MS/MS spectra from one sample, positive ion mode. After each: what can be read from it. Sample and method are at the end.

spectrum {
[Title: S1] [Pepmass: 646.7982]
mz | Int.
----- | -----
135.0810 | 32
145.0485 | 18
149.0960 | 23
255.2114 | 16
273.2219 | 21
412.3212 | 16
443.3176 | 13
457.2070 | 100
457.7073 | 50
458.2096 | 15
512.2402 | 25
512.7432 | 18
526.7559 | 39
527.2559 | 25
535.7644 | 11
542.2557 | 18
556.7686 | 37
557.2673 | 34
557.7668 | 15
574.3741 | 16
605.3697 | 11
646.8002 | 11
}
By mass alone: 149.0960 C10H13O+, 135.0810 C9H11O+. No formula scored well. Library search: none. RT = 4.0 min

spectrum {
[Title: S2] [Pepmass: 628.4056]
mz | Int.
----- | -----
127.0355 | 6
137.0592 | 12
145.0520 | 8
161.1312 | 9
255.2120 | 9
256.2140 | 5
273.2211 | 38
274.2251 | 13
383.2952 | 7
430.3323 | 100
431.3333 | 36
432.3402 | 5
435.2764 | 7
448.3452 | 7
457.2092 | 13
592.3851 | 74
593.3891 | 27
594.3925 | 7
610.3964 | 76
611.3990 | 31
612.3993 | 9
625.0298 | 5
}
Best ion formula, uncertain: C33H58NO10+. Another ion of the same compound would help confirm this. Estimated probability 0.84. RT = 3.8 min.
Peak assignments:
- 137.0592: C8H9O2+
- 273.2211: C19H29O+
- 430.3323: C27H44NO3+
- 592.3851: C33H54NO8+ (2 H2O lost)
- 610.3964: C33H56NO9+ (H2O lost)

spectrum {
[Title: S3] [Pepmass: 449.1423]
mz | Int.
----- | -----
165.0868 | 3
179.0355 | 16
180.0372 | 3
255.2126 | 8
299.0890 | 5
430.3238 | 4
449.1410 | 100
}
Best ion formula, uncertain: C20H26NaO10+. Another ion of the same compound would help confirm this. RT = 3.9 min

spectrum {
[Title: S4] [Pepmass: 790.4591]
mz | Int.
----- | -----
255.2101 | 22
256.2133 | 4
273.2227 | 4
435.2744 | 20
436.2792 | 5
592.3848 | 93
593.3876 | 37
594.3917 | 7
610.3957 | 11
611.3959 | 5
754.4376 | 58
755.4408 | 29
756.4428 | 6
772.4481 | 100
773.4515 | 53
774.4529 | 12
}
Neutral losses: H2O to 772.4481, 2 H2O to 754.4376, C6H12O6 to 610.3957. No formula scored well. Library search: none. RT = 3.8 min

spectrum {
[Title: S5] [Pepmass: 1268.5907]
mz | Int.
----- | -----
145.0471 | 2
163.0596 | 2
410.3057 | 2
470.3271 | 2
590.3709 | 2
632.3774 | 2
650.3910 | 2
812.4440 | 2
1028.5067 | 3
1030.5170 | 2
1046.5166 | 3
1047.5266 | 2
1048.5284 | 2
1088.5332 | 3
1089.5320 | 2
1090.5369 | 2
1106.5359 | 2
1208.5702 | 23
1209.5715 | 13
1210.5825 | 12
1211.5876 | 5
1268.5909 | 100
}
C58H94NO29+; most likely C58H93NO29 as [M+H]+. No structure assigned. Estimated probability 0.86. RT = 4.0 min.
Peak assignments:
- 163.0596: C6H11O5+
- 410.3057: C27H40NO2+
- 470.3271: C29H44NO4+
- 1030.5170: C50H80NO21+
- 1048.5284: C50H82NO22+
- 1088.5332: C45H86NO28+
- 1089.5320: C49H85O26+
- 1090.5369: C52H84NO23+
- 1106.5359: C52H84NO24+
- 1208.5702: C56H90NO27+ (C2H4O2 lost)
- 1209.5715: C56H91NO27+•
- 1210.5825: C56H92NO27+ (C2H2O2 lost)
- 1268.5909: precursor

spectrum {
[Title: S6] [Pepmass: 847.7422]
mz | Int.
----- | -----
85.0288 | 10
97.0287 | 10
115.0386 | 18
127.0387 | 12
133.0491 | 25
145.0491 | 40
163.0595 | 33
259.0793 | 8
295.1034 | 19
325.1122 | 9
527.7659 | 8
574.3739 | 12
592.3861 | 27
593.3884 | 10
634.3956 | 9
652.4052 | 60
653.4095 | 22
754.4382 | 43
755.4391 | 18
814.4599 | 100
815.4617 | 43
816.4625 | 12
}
By mass alone: 115.0386 C5H7O3+, 97.0287 C5H5O2+, 85.0288 C4H5O2+. No formula scored well. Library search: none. RT = 4.0 min

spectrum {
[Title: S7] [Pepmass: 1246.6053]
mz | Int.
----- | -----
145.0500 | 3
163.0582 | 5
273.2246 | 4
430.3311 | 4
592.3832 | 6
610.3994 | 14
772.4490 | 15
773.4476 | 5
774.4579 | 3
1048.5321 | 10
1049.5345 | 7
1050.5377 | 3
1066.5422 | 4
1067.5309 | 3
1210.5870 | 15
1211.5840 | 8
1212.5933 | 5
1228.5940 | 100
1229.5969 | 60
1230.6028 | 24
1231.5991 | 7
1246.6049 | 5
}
Best ion formula, uncertain: C56H96NO29+. Another ion of the same compound would help confirm this. Estimated probability 0.71. RT = 3.8 min.
Peak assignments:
- 772.4490: C39H66NO14+
- 773.4476: C36H69O17+
- 1210.5870: C56H92NO27+ (2 H2O lost)
- 1228.5940: C56H94NO28+ (H2O lost)
- 1229.5969: C56H95NO28+•
- 1246.6049: precursor

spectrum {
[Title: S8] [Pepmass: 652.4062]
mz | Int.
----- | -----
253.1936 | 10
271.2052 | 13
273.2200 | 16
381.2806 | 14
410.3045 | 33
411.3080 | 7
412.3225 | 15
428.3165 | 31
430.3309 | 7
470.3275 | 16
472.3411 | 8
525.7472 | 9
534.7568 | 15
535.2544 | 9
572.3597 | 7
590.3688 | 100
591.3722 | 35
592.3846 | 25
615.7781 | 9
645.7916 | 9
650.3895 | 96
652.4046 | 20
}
C35H58NO10+; most likely C35H57NO10 as [M+H]+. No structure assigned. Likely class: Steroids and steroid derivatives. A better scan would help confirm this. Estimated probability 0.88. RT = 4.0 min.
Peak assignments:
- 253.1936: C19H25+
- 271.2052: C19H27O+
- 273.2200: C19H29O+
- 410.3045: C27H40NO2+
- 412.3225: C27H42NO2+
- 428.3165: C27H42NO3+
- 430.3309: C27H44NO3+
- 470.3275: C29H44NO4+
- 472.3411: C29H46NO4+
- 572.3597: C33H50NO7+ (C2H8O3 lost)
- 590.3688: C33H52NO8+ (C2H6O2 lost)
- 592.3846: C33H54NO8+ (C2H4O2 lost)
- 652.4046: precursor
Chance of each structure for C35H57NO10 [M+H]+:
- CC(=O)OC1CC(CO)CNC12OC1CC3C4CCC5CC(OC6OC(CO)C(O)C(O)C6O)CCC5(C)C4CCC3(C)C1C2C (in silico) 12%
- not listed 88%

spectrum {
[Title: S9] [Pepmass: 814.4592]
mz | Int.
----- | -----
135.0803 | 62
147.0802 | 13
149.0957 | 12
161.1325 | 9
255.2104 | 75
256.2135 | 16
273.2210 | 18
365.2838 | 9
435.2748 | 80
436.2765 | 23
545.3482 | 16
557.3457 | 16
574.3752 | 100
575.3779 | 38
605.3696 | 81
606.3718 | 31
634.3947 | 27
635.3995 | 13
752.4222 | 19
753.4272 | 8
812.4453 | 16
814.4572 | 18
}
Neutral losses: C6H12O6 to 634.3947. By mass alone: 161.1325 C12H17+, 135.0803 C9H11O+. No formula scored well. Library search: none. RT = 3.9 min

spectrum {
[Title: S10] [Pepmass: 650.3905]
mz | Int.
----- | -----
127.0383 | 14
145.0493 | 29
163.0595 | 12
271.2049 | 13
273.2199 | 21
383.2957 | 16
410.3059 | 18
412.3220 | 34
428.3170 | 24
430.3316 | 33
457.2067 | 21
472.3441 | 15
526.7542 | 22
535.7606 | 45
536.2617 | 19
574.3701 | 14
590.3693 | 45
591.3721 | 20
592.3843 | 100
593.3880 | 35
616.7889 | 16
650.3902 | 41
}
Neutral losses: C2H4O2 to 590.3693. No formula scored well. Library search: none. RT = 4.0 min

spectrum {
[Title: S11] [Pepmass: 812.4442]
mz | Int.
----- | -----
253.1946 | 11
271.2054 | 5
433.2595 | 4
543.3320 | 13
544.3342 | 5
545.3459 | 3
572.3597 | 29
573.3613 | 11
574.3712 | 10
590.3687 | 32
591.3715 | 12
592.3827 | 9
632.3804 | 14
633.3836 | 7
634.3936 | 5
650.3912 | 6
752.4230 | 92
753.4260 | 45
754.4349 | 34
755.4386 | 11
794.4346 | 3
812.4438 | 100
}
Neutral losses: C2H4O2 to 752.4230, C6H12O6 to 632.3804. No formula scored well. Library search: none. RT = 4.0 min

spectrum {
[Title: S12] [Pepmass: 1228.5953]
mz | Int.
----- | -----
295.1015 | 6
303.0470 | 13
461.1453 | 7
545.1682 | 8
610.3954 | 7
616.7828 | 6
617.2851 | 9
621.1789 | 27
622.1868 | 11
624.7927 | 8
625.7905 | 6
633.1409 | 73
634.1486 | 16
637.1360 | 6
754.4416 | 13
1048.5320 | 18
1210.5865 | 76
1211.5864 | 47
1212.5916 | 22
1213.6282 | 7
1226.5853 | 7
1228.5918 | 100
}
Composition C56H94NO28+; not identified further. A better scan would help confirm this. RT = 3.8 min

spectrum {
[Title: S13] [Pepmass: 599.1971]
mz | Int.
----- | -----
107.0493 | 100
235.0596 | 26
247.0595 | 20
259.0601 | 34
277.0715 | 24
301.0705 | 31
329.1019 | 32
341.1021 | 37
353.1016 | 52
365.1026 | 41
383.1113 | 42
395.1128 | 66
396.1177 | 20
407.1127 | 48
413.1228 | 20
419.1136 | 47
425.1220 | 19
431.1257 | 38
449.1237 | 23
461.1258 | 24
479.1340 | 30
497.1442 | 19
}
[M+H]+ of C27H34O15, probably Phloretin + C-Hex, C-Hex, O=C(CCc1ccc(O)cc1)c1c(O)c(C2OC(CO)C(O)C(O)C2O)c(O)c(C2OC(CO)C(O)C(O)C2O)c1O. Likely class: Linear 1,3-diarylpropanoids. Estimated probability 0.76. RT = 3.8 min.
Peak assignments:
- 107.0493: C7H7O+ hydroxybenzyl
- 235.0596: C12H11O5+
- 247.0595: C13H11O5+
- 259.0601: C14H11O5+
- 277.0715: C14H13O6+
- 301.0705: C16H13O6+
- 329.1019: C18H17O6+
- 341.1021: C19H17O6+
- 419.1136: C24H19O7+
- 449.1237: C25H21O8+
- 461.1258: C19H25O13+
- 479.1340: C26H23O9+
- 497.1442: C26H25O10+
Chance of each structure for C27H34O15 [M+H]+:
- Phloretin + C-Hex, C-Hex, O=C(CCc1ccc(O)cc1)c1c(O)c(C2OC(CO)C(O)C(O)C2O)c(O)c(C2OC(CO)C(O)C(O)C2O)c1O 76%
- O=C(CCc1cc(C2OC(CO)C(O)C(O)C2O)c(O)c(C2OC(CO)C(O)C(O)C2O)c1)c1c(O)cc(O)cc1O 4%
- not listed 20%

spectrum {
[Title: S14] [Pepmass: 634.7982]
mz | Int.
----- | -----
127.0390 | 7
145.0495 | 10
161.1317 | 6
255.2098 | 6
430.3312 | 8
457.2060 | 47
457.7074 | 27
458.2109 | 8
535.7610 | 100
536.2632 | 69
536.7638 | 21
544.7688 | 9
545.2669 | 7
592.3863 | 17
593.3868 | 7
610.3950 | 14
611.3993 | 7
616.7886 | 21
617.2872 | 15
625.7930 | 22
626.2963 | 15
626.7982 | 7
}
Neutral losses: H2O to 616.7886. By mass alone: 161.1317 C12H17+, 127.0390 C6H7O3+. No formula scored well. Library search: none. RT = 3.8 min

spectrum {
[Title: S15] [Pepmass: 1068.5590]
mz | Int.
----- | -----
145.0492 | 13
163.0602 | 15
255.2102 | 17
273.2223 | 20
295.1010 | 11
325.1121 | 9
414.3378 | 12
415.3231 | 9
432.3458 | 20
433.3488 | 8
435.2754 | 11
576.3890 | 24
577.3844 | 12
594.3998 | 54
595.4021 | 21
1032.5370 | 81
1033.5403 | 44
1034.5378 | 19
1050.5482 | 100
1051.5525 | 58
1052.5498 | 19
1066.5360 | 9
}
Best ion formula, uncertain: C50H86NO23+. Estimated probability 0.50. RT = 4.1 min.
Peak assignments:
- 145.0492: C6H9O4+
- 163.0602: C6H11O5+
- 255.2102: C19H27+
- 273.2223: C19H29O+
- 295.1010: C11H19O9+
- 325.1121: C12H21O10+
- 414.3378: C27H44NO2+
- 432.3458: C27H46NO3+
- 435.2754: C25H39O6+
- 594.3998: C33H56NO8+
- 1032.5370: C50H82NO21+ (2 H2O lost)
- 1033.5403: C50H83NO21+•
- 1050.5482: C50H84NO22+ (H2O lost)
- 1051.5525: C50H85NO22+•

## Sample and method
Source given for the study: food metagenome
MS platform: maXis
This injection: method: C18 reversed-phase UHPLC, maXis Impact, positive mode; extract: ethanol; material: tomato
Dataset: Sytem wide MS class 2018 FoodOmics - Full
